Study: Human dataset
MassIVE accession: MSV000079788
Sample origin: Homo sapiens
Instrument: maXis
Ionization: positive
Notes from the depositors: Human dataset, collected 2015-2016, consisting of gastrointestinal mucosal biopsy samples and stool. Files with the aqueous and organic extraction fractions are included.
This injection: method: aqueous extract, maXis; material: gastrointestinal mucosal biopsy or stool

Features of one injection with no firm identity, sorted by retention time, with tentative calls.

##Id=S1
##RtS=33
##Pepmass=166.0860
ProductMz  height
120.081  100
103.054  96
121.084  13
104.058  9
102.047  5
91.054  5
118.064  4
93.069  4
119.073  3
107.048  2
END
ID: Mass differences fit CH2O2 to 120.081. Fragments: 120.081 C8H10N+, 118.064 C8H8N+, 103.054 C8H7+, 93.069 C7H9+, 91.054 C7H7+. Tentatively Phenylalanine, NC(Cc1ccccc1)C(=O)O (C9H11NO2, [M+H]+).
Candidates for C9H11NO2 [M+H]+, with the chance of each: Phenylalanine, NC(Cc1ccccc1)C(=O)O, p=67%; other, p=33%

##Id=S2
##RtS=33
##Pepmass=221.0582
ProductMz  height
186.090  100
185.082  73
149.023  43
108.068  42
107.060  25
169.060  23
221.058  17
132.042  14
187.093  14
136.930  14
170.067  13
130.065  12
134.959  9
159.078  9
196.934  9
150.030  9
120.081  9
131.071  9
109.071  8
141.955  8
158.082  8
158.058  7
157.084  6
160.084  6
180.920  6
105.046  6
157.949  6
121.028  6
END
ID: Mass differences fit HCl to 185.082. Ion C10H10ClN4+, likely [M+H]+ of C10H9ClN4; structure open.
Candidates for C10H9ClN4 [M+H]+, with the chance of each: 4-N-(6-chloropyridazin-3-yl)benzene-1,4-diamine, Nc1ccc(Nc2ccc(Cl)nn2)cc1, p=22%; other, p=78%

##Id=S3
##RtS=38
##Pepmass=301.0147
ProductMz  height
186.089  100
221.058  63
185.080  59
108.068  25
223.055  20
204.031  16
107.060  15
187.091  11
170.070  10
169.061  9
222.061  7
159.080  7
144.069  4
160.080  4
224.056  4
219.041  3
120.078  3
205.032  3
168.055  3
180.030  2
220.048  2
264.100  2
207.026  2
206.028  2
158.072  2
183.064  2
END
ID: Mass differences fit SO3 to 221.058. Formula candidates: C10H10ClN4O3S+ (71% of fragment height). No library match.

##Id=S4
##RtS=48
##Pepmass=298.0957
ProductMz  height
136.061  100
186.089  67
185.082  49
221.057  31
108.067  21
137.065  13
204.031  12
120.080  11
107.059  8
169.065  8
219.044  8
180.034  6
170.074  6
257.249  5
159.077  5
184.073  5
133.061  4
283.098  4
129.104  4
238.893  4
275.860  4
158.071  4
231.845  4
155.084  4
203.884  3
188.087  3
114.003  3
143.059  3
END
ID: Best ion formula, uncertain: C11H16N5O3S+. A better scan would help confirm this.

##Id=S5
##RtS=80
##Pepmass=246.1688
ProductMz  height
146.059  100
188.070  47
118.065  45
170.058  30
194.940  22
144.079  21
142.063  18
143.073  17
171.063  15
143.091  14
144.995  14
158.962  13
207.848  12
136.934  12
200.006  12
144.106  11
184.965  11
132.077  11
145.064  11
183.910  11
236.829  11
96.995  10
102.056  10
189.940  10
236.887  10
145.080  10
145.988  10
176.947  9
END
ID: By mass alone: 102.056 C4H8NO2+. Formula: undetermined. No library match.

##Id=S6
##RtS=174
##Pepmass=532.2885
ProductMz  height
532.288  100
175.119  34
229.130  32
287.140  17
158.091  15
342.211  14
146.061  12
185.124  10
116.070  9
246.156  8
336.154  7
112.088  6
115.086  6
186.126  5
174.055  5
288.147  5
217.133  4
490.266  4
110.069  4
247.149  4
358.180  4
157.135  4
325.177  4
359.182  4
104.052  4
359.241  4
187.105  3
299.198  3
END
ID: Peaks explained: 229.130 C9H17N4O3+, 175.119 C6H15N4O2+. Best ion formula, uncertain: C22H42N7O6S+.

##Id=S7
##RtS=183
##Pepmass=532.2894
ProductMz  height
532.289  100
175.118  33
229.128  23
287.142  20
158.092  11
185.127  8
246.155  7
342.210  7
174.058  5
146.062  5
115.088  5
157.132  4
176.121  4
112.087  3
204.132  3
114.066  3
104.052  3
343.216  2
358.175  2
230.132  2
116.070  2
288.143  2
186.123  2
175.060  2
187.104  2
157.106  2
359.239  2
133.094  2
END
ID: Best ion formula, uncertain: C22H42N7O6S+.

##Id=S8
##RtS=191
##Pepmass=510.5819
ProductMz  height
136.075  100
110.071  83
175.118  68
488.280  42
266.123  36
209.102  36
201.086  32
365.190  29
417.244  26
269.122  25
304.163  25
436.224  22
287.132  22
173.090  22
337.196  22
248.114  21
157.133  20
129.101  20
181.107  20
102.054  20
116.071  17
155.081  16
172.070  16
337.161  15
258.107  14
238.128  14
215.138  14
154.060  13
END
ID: By mass alone: 172.070 C6H10N3O3+, 116.071 C5H10NO2+, 102.054 C4H8NO2+. Formula: undetermined. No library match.

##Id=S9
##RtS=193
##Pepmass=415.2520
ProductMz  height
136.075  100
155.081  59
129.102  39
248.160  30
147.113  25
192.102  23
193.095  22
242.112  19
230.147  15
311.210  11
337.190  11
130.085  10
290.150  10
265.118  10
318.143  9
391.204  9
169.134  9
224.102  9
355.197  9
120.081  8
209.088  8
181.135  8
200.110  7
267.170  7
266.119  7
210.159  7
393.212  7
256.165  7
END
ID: By mass alone: 169.134 C9H17N2O+, 120.081 C8H10N+. Formula: undetermined. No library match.

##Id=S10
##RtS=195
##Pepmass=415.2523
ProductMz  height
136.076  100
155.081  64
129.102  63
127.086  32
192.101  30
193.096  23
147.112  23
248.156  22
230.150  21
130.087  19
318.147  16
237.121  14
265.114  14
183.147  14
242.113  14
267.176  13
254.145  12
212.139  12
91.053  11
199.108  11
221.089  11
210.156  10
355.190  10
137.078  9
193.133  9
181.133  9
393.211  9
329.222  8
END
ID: By mass alone: 147.112 C6H15N2O2+, 130.087 C6H12NO2+. Formula: undetermined. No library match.

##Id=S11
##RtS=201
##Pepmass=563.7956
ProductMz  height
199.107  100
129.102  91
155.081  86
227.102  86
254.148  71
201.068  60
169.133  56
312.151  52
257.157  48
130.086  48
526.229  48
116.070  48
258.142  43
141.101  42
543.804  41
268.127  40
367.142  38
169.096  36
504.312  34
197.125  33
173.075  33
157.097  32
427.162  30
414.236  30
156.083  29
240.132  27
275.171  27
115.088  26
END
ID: By mass alone: 116.070 C5H10NO2+, 115.088 C5H11N2O+. Formula: undetermined. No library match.

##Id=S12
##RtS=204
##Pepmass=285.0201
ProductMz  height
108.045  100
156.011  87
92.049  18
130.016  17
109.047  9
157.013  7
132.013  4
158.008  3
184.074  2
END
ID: Likely Sulfachloropyridazine, Nc1ccc(S(=O)(=O)Nc2ccc(Cl)nn2)cc1 (C10H9ClN4O2S, [M+H]+). Class: Benzene and substituted derivatives.
Candidates for C10H9ClN4O2S [M+H]+, with the chance of each: Sulfachloropyridazine, Nc1ccc(S(=O)(=O)Nc2ccc(Cl)nn2)cc1, p=78%; Sulfaclozine, Nc1ccc(S(=O)(=O)Nc2cncc(Cl)n2)cc1, p=4%; other, p=18%

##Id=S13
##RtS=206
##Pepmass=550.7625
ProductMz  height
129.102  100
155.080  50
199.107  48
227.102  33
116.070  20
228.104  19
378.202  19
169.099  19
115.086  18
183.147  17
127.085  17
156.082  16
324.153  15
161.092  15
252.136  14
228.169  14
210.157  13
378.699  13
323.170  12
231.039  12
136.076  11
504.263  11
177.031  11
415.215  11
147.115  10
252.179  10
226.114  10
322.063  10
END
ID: By mass alone: 116.070 C5H10NO2+, 115.086 C5H11N2O+. Formula: undetermined. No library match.

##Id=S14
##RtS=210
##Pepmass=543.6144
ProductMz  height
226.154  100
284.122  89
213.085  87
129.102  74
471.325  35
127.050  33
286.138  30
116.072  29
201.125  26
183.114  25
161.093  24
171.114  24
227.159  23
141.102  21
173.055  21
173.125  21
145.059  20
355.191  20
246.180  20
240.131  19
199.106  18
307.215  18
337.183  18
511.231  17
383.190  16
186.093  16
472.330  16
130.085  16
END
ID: By mass alone: 145.059 C5H9N2O3+. Formula: undetermined. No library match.

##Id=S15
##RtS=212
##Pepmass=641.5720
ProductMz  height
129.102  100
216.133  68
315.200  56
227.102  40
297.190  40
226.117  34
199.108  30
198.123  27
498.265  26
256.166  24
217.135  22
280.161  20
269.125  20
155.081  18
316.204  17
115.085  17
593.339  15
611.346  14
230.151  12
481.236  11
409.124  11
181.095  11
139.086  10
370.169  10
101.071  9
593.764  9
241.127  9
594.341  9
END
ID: By mass alone: 115.085 C5H11N2O+, 101.071 C4H9N2O+. Formula: undetermined. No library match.

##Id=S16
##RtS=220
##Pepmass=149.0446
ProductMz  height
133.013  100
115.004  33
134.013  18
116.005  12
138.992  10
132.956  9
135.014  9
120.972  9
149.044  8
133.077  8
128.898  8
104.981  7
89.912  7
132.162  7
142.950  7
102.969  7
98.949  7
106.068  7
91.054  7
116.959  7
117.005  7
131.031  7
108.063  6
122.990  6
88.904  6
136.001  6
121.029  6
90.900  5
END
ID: Fragment formulas: 133.013 C4H5O5+, 104.981 C2HO5+. Best ion formula, uncertain: C5H9O5+.

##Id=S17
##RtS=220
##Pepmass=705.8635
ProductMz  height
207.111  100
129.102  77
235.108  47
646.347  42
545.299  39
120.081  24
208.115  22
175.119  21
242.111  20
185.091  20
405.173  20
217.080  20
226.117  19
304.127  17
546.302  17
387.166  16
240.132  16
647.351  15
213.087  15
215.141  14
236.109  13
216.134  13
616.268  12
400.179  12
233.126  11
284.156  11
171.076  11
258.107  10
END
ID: By mass alone: 120.081 C8H10N+. Often a marker: 120.081 (phenylalanine immonium); isomers are possible. Formula: undetermined. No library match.

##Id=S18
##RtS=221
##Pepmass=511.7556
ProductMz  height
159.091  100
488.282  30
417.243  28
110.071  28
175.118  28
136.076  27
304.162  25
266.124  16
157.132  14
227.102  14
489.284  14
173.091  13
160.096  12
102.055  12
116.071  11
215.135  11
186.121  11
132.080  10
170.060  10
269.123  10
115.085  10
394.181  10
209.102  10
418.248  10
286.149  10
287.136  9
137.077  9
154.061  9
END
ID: By mass alone: 132.080 C9H10N+, 116.071 C5H10NO2+, 102.055 C4H8NO2+. Formula: undetermined. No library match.

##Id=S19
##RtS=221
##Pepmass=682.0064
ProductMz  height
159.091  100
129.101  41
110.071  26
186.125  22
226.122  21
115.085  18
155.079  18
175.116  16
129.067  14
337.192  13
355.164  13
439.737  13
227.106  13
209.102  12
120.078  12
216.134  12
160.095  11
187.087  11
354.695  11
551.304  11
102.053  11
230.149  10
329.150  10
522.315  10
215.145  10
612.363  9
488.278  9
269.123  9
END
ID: By mass alone: 115.085 C5H11N2O+. Formula: undetermined. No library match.
